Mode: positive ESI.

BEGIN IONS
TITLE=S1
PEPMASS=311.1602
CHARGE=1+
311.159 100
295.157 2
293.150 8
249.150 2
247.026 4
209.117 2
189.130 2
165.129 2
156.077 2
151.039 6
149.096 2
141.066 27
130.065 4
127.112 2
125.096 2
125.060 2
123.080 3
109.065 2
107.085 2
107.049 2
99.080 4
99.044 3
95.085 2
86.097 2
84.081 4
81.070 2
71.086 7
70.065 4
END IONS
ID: Tentative composition C15H23N2O5+. The call may need more than this one scan. (p = 0.58). RT = 127 s.
Annotated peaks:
70.065 = C4H8N+
71.086 = C5H11+
81.070 = C6H9+
84.081 = C5H10N+
86.097 = C5H12N+
95.085 = C7H11+
99.044 = C5H7O2+
99.080 = C6H11O+
107.049 = C7H7O+
107.085 = C8H11+
109.065 = C7H9O+
123.080 = C8H11O+
125.060 = C7H9O2+
127.112 = C8H15O+
130.065 = C9H8N+
141.066 = C6H9N2O2+
149.096 = C10H13O+
151.039 = C8H7O3+
209.117 = C12H17O3+
293.150 = C15H21N2O4+
311.159 = C15H23N2O5+ (precursor)

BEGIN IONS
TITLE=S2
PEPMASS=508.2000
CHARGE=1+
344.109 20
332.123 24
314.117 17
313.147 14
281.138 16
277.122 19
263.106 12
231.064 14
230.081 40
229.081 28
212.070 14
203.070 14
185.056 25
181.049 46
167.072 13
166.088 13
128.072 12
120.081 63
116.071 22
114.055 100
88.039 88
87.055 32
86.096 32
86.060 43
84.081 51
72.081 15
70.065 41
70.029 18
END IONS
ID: Small ions: 120.081 C8H10N+, 116.071 C5H10NO2+, 114.055 C5H8NO2+, 88.039 C3H6NO2+, 87.055 C3H7N2O+, 86.096 C5H12N+, 86.060 C4H8NO+, 84.081 C5H10N+, 72.081 C4H10N+, 70.065 C4H8N+, 70.029 C3H4NO+. Possible markers: 120.081 (phenylalanine immonium), 86.096 (leucine or isoleucine immonium), 84.081 (lysine or pipecolate immonium). RT = 123 s

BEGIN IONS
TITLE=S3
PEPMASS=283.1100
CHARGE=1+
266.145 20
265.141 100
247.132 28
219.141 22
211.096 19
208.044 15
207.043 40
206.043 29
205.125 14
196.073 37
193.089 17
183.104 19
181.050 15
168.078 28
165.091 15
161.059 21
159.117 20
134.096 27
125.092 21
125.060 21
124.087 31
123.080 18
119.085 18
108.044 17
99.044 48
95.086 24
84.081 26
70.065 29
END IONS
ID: Small ions: 159.117 C12H15+, 134.096 C9H12N+, 119.085 C9H11+, 95.086 C7H11+, 84.081 C5H10N+, 70.065 C4H8N+. Possible markers: 84.081 (lysine or pipecolate immonium), 70.065 (proline immonium). RT = 113 s

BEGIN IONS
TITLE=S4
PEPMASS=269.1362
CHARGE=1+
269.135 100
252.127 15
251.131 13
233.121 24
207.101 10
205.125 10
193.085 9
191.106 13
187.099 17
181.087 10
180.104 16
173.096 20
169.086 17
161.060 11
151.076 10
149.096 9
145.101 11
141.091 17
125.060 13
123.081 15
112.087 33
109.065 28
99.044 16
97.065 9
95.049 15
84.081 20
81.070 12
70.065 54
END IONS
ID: Small ions: 145.101 C11H13+, 84.081 C5H10N+, 81.070 C6H9+, 70.065 C4H8N+. Possible markers: 84.081 (lysine or pipecolate immonium), 70.065 (proline immonium). RT = 119 s

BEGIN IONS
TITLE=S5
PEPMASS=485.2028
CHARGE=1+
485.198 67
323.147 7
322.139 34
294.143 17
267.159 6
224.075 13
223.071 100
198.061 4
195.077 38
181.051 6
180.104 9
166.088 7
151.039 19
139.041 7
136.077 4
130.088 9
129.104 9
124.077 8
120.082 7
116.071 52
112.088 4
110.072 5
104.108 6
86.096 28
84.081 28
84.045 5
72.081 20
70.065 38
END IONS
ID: Small ions: 116.071 C5H10NO2+, 104.108 C5H14NO+, 86.096 C5H12N+, 84.081 C5H10N+, 84.045 C4H6NO+, 72.081 C4H10N+, 70.065 C4H8N+. Possible markers: 86.096 (leucine or isoleucine immonium), 84.081 (lysine or pipecolate immonium), 70.065 (proline immonium). RT = 131 s

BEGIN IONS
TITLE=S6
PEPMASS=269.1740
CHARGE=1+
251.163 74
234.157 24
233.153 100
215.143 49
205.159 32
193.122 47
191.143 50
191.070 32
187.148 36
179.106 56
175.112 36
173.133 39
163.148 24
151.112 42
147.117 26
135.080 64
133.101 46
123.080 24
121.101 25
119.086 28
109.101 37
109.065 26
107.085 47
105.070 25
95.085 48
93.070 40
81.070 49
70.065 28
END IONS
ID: Neutral losses: H2O to 251.163, 2 H2O to 233.153, 3 H2O to 215.143, CH2O2 + H2O to 205.159. Small ions: 163.148 C12H19+, 147.117 C11H15+, 133.101 C10H13+, 121.101 C9H13+, 119.086 C9H11+, 109.101 C8H13+, 107.085 C8H11+, 105.070 C8H9+, 95.085 C7H11+, 93.070 C7H9+, 81.070 C6H9+, 70.065 C4H8N+. Possible markers: 70.065 (proline immonium). RT = 113 s

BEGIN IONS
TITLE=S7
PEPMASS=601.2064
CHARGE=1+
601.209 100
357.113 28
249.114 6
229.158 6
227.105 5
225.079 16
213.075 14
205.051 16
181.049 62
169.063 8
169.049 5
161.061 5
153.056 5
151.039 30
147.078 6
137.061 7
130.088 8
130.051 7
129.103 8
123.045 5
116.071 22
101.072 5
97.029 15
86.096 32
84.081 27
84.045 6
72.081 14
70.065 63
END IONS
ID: Small ions: 129.103 C6H13N2O+, 123.045 C7H7O2+, 116.071 C5H10NO2+, 101.072 C4H9N2O+, 97.029 C5H5O2+, 86.096 C5H12N+, 84.081 C5H10N+, 84.045 C4H6NO+, 72.081 C4H10N+, 70.065 C4H8N+. Possible markers: 86.096 (leucine or isoleucine immonium), 84.081 (lysine or pipecolate immonium), 70.065 (proline immonium). RT = 126 s

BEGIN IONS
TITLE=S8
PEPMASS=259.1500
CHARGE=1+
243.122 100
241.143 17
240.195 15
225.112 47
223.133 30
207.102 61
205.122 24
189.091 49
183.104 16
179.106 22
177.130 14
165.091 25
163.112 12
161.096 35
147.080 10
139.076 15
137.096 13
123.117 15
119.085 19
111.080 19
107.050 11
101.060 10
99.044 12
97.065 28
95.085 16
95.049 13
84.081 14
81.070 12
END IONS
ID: Small ions: 123.117 C9H15+, 119.085 C9H11+, 95.085 C7H11+, 81.070 C6H9+. RT = 124 s

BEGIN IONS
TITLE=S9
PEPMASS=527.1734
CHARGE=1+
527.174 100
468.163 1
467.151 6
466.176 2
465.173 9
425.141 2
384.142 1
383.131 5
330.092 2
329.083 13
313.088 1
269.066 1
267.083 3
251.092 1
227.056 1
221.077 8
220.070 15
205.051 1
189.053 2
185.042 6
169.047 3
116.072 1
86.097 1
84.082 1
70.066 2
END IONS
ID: Neutral losses: C2H4O2 to 467.151. Small ions: 86.097 C5H12N+, 84.082 C5H10N+, 70.066 C4H8N+. RT = 114 s

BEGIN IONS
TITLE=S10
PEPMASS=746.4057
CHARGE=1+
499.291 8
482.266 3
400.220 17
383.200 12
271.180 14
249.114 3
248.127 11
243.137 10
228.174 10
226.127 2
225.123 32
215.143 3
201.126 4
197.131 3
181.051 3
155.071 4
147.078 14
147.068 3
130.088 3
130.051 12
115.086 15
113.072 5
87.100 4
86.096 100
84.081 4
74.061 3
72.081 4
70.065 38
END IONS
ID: Small ions: 115.086 C5H11N2O+, 113.072 C5H9N2O+, 86.096 C5H12N+, 70.065 C4H8N+. Possible markers: 86.096 (leucine or isoleucine immonium), 70.065 (proline immonium). RT = 122 s

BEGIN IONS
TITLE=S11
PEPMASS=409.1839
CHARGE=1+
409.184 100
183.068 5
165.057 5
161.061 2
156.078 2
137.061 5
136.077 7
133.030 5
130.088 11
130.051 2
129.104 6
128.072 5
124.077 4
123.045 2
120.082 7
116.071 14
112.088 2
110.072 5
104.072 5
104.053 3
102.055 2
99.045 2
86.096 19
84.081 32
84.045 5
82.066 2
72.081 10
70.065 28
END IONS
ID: Small ions: 123.045 C7H7O2+, 116.071 C5H10NO2+, 104.072 C4H10NO2+, 102.055 C4H8NO2+, 99.045 C5H7O2+, 86.096 C5H12N+, 84.081 C5H10N+, 84.045 C4H6NO+, 82.066 C5H8N+, 72.081 C4H10N+, 70.065 C4H8N+. Possible markers: 86.096 (leucine or isoleucine immonium), 84.081 (lysine or pipecolate immonium), 84.045 (glutamate or glutamine fragment). RT = 110 s

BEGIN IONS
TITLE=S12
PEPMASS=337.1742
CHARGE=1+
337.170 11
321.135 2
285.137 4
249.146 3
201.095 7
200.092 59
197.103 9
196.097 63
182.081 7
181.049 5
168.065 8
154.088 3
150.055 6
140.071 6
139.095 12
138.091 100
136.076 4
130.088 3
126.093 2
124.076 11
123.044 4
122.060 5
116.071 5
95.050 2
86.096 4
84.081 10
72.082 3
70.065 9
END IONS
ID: Small ions: 84.081 C5H10N+, 70.065 C4H8N+. Tentative formulas, best first: C17H25N2O5+ (score 0.11, explains 87%). RT = 123 s

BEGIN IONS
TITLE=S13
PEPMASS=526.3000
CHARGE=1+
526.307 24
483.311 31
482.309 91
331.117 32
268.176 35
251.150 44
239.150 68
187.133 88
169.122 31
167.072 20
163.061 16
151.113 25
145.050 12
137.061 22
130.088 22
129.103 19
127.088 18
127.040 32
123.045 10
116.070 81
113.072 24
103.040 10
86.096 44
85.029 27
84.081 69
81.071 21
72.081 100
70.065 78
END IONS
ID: Neutral losses: CO2 to 482.309. Small ions: 123.045 C7H7O2+, 116.070 C5H10NO2+, 113.072 C5H9N2O+, 103.040 C4H7O3+, 86.096 C5H12N+, 85.029 C4H5O2+, 84.081 C5H10N+, 81.071 C6H9+, 72.081 C4H10N+, 70.065 C4H8N+. Possible markers: 86.096 (leucine or isoleucine immonium), 84.081 (lysine or pipecolate immonium), 70.065 (proline immonium). RT = 124 s

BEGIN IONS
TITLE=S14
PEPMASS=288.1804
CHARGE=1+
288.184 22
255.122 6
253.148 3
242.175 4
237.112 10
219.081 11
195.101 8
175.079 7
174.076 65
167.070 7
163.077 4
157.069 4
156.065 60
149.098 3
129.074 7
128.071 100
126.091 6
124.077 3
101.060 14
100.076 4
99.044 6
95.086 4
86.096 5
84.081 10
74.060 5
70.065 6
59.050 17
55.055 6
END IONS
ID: Ion C14H26NO5+, likely [M+H]+ of C14H25NO5; structure open. Class: Carboxylic acids and derivatives. (p = 0.86). RT = 130 s.
Annotated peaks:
55.055 = C4H7+
59.050 = C3H7O+
70.065 = C4H8N+
74.060 = C3H8NO+
84.081 = C5H10N+
86.096 = C5H12N+
95.086 = C7H11+
99.044 = C5H7O2+
101.060 = C5H9O2+
126.091 = C7H12NO+
128.071 = C6H10NO2+
156.065 = C7H10NO3+
174.076 = C7H12NO4+
195.101 = C11H15O3+
242.175 = C13H24NO3+

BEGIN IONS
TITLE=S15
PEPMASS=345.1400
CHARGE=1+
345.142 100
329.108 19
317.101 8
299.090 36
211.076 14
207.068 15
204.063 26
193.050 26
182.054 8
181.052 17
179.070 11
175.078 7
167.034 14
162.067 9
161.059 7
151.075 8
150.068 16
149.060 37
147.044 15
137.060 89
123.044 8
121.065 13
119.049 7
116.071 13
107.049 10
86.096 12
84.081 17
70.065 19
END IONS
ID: Small ions: 116.071 C5H10NO2+, 86.096 C5H12N+, 84.081 C5H10N+, 70.065 C4H8N+. Possible markers: 84.081 (lysine or pipecolate immonium), 70.065 (proline immonium). RT = 120 s

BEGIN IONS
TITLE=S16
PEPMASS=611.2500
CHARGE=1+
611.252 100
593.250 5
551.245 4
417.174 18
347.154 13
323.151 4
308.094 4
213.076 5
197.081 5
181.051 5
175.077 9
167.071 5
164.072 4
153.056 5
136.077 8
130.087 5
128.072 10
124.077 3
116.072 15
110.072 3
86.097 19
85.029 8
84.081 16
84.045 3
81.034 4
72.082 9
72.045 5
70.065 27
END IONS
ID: Small ions: 136.077 C8H10NO+, 130.087 C6H12NO2+, 116.072 C5H10NO2+, 86.097 C5H12N+, 85.029 C4H5O2+, 84.081 C5H10N+, 84.045 C4H6NO+, 81.034 C5H5O+, 72.082 C4H10N+, 72.045 C3H6NO+, 70.065 C4H8N+. Possible markers: 136.077 (tyrosine immonium), 86.097 (leucine or isoleucine immonium), 84.081 (lysine or pipecolate immonium). RT = 128 s

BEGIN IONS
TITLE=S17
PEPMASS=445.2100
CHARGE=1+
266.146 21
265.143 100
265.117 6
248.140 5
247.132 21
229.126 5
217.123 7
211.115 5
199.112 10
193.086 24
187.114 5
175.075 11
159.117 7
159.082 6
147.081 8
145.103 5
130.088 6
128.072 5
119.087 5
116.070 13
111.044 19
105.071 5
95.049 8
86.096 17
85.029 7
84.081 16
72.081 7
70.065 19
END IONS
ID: Small ions: 159.117 C12H15+, 116.070 C5H10NO2+, 105.071 C8H9+, 86.096 C5H12N+, 85.029 C4H5O2+, 84.081 C5H10N+, 72.081 C4H10N+, 70.065 C4H8N+. Possible markers: 86.096 (leucine or isoleucine immonium), 84.081 (lysine or pipecolate immonium), 70.065 (proline immonium). RT = 121 s

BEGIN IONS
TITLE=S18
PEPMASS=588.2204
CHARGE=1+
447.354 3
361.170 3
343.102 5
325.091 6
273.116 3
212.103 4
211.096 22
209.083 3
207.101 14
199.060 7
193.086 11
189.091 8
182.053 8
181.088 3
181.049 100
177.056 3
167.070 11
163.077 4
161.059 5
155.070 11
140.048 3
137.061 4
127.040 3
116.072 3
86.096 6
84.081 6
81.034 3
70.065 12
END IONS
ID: Small ions: 86.096 C5H12N+, 84.081 C5H10N+, 70.065 C4H8N+. RT = 132 s

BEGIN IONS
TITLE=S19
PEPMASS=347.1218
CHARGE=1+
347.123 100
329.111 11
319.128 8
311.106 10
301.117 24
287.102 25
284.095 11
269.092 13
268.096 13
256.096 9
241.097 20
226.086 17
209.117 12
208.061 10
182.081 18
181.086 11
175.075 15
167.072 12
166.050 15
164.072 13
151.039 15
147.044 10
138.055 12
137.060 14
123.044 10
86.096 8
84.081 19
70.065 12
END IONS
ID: Tentative composition C17H19N2O6+. This scan alone may not settle the call. (p = 0.61). RT = 127 s.
Annotated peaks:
70.065 = C4H8N+
84.081 = C5H10N+
86.096 = C5H12N+
123.044 = C7H7O2+
137.060 = C8H9O2+
138.055 = C7H8NO2+
147.044 = C9H7O2+
151.039 = C8H7O3+
166.050 = C8H8NO3+
167.072 = C12H9N+•
175.075 = C11H11O2+
181.086 = C10H13O3+
182.081 = C9H12NO3+
208.061 = C10H10NO4+
226.086 = C14H12NO2+
241.097 = C14H13N2O2+
256.096 = C15H14NO3+
268.096 = C16H14NO3+
269.092 = C15H13N2O3+
287.102 = C15H15N2O4+
301.117 = C16H17N2O4+
319.128 = C16H19N2O5+
329.111 = C17H17N2O5+
347.123 = C17H19N2O6+ (precursor)

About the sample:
Sample origin: Homo sapiens
MS platform: Q Exactive
Preparation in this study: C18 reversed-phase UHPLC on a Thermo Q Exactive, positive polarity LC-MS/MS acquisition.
Material: feces
Method: C18 RP-UHPLC, positive mode, Q Exactive
Study: ONR HumanStudy
Tags: Sleep
Accession: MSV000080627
